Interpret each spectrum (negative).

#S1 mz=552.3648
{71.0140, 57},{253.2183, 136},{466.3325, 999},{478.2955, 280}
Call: Best ion formula, uncertain: C27H55NO8P-. This ion alone may not settle the call. Eluted at 3.1 min. Energy setting: 30.
Peak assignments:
  71.0140 C3H3O2-
  253.2183 C16H29O2-
  466.3325 C23H49NO6P- (C4H6O2 lost)
  478.2955 C23H45NO7P- (C4H10O lost)

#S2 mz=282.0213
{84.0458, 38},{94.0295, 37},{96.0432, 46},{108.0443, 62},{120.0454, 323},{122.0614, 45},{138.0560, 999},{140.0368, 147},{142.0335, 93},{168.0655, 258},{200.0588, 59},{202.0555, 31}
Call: Likely formula C9H13NO5S ([M+Cl]-, ion C9H13ClNO5S-). This ion alone may not settle the call. Eluted at 3.2 min. Energy setting: 30.
Peak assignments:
  108.0443 C6H6NO-
  120.0454 C7H6NO-
  122.0614 C7H8NO-
  138.0560 C7H8NO2-
  142.0335 C6H8NOS-
  168.0655 C8H10NO3-

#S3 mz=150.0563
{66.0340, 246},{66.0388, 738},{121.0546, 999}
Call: Best ion formula, uncertain: C8H8NO2-. This ion alone may not settle the call. Eluted at 3.2 min. Energy setting: 30.

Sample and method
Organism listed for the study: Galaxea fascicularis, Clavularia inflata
Instrument: ABI Sciex 6600 TripleTOF
Study design: Two symbiotic corals, the stony coral Galaxea fascicularis and the soft coral Clavularia inflata, were exposed to acute heat stress (33 °C for 72 h) or kept at 27 °C. Whole holobiont metabolomes were compared to identify lineage-specific thermal responses.
Sample metadata: treatment: heat stress (33 °C); time: 72 h; method: HILIC, negative mode; material: whole coral holobiont
Dataset: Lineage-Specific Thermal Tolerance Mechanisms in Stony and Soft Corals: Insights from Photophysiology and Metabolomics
